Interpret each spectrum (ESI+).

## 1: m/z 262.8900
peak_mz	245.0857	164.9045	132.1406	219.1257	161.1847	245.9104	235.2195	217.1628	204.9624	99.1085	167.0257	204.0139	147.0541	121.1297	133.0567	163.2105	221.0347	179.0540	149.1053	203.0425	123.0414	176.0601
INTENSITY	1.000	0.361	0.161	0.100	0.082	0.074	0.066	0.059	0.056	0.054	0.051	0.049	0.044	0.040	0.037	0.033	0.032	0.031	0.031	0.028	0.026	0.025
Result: Likely inorganic or metal-containing ion. This scan alone may not settle the call. Eluted at 34 s.

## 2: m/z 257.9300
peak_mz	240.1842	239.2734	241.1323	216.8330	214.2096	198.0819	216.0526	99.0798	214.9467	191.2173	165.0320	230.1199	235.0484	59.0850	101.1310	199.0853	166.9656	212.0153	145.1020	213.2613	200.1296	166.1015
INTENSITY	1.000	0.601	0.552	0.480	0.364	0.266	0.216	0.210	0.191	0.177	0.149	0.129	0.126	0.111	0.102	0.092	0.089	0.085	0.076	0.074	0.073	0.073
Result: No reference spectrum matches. No formula scored well. Eluted at 95 s.

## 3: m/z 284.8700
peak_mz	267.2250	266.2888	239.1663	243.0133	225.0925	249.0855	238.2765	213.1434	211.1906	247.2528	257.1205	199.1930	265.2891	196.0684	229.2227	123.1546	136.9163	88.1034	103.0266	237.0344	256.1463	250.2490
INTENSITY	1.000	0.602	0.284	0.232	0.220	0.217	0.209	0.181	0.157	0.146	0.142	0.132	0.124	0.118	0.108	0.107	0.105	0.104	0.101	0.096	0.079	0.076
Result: Likely inorganic or metal-containing ion. This scan alone may not settle the call. Eluted at 136 s.

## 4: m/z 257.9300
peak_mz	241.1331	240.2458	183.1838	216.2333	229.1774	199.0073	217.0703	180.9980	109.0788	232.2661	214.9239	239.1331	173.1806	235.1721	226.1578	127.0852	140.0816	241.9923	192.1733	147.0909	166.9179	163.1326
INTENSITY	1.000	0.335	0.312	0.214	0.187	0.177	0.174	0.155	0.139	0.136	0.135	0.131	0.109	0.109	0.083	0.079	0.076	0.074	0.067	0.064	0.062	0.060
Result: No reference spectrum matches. No formula scored well. Losses from the precursor: HNCO to 214.9239. Eluted at 150 s.

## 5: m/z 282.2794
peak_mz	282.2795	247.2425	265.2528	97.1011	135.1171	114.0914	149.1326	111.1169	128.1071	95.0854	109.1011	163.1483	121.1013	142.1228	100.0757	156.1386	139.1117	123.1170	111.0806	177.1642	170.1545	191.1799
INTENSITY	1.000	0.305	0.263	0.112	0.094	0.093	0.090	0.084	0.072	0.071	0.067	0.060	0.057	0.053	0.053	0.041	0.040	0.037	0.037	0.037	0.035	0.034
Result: Tentatively the lipid FA 18:1 amide (C18H35NO, [M+H]+). Eluted at 167 s.
Fragment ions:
- 95.0854 C7H11+
- 97.1011 C7H13+
- 100.0757 C5H10NO+
- 109.1011 C8H13+
- 111.0806 C7H11O+
- 111.1169 C8H15+
- 114.0914 C6H12NO+
- 121.1013 C9H13+
- 123.1170 C9H15+
- 128.1071 C7H14NO+
- 135.1171 C10H15+
- 139.1117 C9H15O+
- 142.1228 C8H16NO+
- 149.1326 C11H17+
- 156.1386 C9H18NO+
- 170.1545 C10H20NO+
- 247.2425 C18H31+ loss of H2O + NH3
- 265.2528 C18H33O+ loss of NH3
- 282.2795 C18H36NO+ precursor

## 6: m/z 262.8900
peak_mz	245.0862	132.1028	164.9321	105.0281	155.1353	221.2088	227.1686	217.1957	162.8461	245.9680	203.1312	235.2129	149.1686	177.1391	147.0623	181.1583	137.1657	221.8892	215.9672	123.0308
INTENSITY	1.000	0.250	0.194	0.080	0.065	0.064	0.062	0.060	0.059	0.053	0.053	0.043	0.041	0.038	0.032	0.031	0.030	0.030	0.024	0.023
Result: Likely inorganic or metal-containing ion. This scan alone may not settle the call. Eluted at 194 s.

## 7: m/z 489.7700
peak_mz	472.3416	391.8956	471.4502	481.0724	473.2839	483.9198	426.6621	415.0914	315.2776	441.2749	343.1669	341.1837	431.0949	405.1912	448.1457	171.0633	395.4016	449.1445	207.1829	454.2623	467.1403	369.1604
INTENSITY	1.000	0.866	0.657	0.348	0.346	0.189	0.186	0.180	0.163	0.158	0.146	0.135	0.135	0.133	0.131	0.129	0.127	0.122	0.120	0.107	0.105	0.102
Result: Likely inorganic or metal-containing ion. This scan alone may not settle the call. Eluted at 199 s.

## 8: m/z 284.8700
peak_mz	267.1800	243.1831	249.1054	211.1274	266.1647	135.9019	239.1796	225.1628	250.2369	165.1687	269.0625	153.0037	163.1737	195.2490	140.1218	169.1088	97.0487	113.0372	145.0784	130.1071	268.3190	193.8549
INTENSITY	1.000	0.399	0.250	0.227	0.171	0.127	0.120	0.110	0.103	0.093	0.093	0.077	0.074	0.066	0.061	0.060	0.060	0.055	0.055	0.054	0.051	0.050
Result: Likely inorganic or metal-containing ion. This scan alone may not settle the call. Eluted at 203 s.

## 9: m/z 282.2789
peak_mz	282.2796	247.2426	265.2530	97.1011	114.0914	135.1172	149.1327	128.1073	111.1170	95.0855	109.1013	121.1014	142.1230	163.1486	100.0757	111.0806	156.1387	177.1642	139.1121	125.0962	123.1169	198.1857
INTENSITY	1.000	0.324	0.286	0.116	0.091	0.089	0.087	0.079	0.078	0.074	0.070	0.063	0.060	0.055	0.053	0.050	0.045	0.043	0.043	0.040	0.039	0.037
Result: Tentatively the lipid FA 18:1 amide (C18H35NO, [M+H]+). Eluted at 209 s.
Fragment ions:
- 95.0855 C7H11+
- 97.1011 C7H13+
- 100.0757 C5H10NO+
- 109.1013 C8H13+
- 111.0806 C7H11O+
- 111.1170 C8H15+
- 114.0914 C6H12NO+
- 121.1014 C9H13+
- 123.1169 C9H15+
- 125.0962 C8H13O+
- 128.1073 C7H14NO+
- 135.1172 C10H15+
- 139.1121 C9H15O+
- 142.1230 C8H16NO+
- 149.1327 C11H17+
- 156.1387 C9H18NO+
- 198.1857 C12H24NO+ loss of C6H12
- 247.2426 C18H31+ loss of H2O + NH3
- 265.2530 C18H33O+ loss of NH3
- 282.2796 C18H36NO+ precursor

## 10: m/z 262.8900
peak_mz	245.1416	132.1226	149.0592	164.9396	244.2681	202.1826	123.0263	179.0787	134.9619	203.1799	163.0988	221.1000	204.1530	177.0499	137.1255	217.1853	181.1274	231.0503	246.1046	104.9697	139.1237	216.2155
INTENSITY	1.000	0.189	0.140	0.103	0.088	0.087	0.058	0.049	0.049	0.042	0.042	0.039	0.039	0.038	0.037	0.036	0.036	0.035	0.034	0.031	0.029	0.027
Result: Likely inorganic or metal-containing ion. This scan alone may not settle the call. Eluted at 225 s.

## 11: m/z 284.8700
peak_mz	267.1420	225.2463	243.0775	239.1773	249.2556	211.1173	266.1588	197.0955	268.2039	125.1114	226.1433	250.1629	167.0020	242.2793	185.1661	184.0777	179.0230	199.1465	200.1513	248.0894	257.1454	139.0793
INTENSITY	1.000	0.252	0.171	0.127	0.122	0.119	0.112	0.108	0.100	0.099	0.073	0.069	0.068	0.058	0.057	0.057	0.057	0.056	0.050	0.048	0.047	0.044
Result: Likely inorganic or metal-containing ion. This scan alone may not settle the call. Eluted at 234 s.

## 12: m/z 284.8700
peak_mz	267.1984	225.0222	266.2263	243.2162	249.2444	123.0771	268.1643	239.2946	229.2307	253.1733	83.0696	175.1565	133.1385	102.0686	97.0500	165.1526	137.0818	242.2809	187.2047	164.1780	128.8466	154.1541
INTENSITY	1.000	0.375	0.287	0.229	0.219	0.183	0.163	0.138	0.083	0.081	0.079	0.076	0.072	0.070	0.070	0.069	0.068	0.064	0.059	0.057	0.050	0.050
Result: Likely inorganic or metal-containing ion. This scan alone may not settle the call. Eluted at 339 s.

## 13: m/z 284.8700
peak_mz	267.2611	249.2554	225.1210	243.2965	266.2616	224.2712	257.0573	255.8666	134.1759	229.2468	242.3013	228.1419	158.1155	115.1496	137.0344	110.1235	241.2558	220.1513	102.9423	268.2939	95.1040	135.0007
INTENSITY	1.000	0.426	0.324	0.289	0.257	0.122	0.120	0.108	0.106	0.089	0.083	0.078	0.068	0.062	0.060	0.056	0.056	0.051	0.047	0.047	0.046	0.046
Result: Likely inorganic or metal-containing ion. This scan alone may not settle the call. Eluted at 366 s.

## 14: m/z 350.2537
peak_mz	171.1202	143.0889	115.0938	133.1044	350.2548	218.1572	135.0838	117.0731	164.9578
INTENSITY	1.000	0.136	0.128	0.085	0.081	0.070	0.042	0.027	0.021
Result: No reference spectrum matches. Ranked ion formulas (unconfirmed): C18H40NOS2+ 0.11. Eluted at 394 s.

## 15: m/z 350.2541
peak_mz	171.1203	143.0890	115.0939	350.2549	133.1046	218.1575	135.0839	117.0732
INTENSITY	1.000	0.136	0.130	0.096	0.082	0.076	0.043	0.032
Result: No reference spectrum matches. Ranked ion formulas (unconfirmed): C18H40NOS2+ 0.11. Eluted at 489 s.

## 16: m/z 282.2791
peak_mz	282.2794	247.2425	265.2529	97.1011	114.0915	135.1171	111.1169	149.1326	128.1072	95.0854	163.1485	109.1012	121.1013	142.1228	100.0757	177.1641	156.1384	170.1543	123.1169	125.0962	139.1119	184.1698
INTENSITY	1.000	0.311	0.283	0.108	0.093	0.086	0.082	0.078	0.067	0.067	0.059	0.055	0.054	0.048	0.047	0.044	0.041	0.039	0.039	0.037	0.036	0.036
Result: Tentatively the lipid FA 18:1 amide (C18H35NO, [M+H]+). Eluted at 492 s.
Fragment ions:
- 95.0854 C7H11+
- 97.1011 C7H13+
- 100.0757 C5H10NO+
- 109.1012 C8H13+
- 111.1169 C8H15+
- 114.0915 C6H12NO+
- 121.1013 C9H13+
- 123.1169 C9H15+
- 125.0962 C8H13O+
- 128.1072 C7H14NO+
- 135.1171 C10H15+
- 139.1119 C9H15O+
- 142.1228 C8H16NO+
- 149.1326 C11H17+
- 156.1384 C9H18NO+
- 170.1543 C10H20NO+
- 184.1698 C11H22NO+ loss of C7H14
- 247.2425 C18H31+ loss of H2O + NH3
- 265.2529 C18H33O+ loss of NH3
- 282.2794 C18H36NO+ precursor

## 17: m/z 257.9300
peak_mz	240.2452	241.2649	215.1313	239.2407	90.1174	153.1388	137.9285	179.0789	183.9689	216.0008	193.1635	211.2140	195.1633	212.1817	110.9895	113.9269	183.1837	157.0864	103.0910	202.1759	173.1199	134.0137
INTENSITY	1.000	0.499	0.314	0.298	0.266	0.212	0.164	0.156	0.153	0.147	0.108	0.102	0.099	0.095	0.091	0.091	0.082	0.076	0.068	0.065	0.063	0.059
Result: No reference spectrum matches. No formula scored well. Eluted at 533 s.

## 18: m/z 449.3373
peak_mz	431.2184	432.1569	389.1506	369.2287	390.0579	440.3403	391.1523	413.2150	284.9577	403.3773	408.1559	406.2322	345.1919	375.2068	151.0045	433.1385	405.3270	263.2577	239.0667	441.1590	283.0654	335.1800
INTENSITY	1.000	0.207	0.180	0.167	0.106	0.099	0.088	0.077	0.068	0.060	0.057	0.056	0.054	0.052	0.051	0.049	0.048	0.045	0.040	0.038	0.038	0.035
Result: Best ion formula, uncertain: C26H45N2O4+. This scan alone may not settle the call. Much of the strong signal is not assigned to this ion. Eluted at 625 s.

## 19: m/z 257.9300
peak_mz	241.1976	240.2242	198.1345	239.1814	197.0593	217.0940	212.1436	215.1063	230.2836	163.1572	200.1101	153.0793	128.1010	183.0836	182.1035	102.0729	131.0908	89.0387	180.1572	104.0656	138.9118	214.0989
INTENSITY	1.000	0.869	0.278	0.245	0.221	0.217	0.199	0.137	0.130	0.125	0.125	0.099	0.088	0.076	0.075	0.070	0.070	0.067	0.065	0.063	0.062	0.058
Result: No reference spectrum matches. No formula scored well. Eluted at 703 s.

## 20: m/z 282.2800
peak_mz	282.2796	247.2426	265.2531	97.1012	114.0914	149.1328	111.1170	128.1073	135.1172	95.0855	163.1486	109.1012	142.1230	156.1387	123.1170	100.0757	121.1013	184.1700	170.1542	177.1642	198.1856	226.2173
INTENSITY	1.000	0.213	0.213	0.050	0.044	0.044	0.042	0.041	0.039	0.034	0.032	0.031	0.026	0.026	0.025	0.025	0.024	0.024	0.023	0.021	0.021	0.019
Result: Tentatively the lipid FA 18:1 amide (C18H35NO, [M+H]+). Eluted at 733 s.
Fragment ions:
- 95.0855 C7H11+
- 97.1012 C7H13+
- 100.0757 C5H10NO+
- 109.1012 C8H13+
- 111.1170 C8H15+
- 114.0914 C6H12NO+
- 121.1013 C9H13+
- 123.1170 C9H15+
- 128.1073 C7H14NO+
- 135.1172 C10H15+
- 142.1230 C8H16NO+
- 149.1328 C11H17+
- 156.1387 C9H18NO+
- 170.1542 C10H20NO+
- 184.1700 C11H22NO+ loss of C7H14
- 198.1856 C12H24NO+ loss of C6H12
- 226.2173 C14H28NO+ loss of C4H8
- 247.2426 C18H31+ loss of H2O + NH3
- 265.2531 C18H33O+ loss of NH3
- 282.2796 C18H36NO+ precursor

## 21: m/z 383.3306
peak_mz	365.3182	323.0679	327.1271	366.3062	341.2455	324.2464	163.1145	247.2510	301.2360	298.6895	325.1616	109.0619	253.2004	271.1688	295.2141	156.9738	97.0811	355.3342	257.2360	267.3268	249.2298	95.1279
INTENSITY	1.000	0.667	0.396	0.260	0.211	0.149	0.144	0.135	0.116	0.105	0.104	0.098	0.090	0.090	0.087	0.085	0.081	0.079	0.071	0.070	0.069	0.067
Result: Best ion formula, uncertain: C27H43O+. Much of the strong signal is not assigned to this ion. Eluted at 739 s.

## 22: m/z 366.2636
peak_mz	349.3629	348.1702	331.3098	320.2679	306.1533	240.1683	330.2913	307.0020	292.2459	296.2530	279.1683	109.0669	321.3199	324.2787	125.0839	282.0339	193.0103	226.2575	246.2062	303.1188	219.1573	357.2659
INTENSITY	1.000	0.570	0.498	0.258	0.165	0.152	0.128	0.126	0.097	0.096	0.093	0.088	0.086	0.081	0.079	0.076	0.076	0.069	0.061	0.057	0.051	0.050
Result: Best ion formula, uncertain: C21H36NO4+. Much of the strong signal is not assigned to this ion. Eluted at 772 s.

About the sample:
Acquired on: LTQ Velos ETD
Run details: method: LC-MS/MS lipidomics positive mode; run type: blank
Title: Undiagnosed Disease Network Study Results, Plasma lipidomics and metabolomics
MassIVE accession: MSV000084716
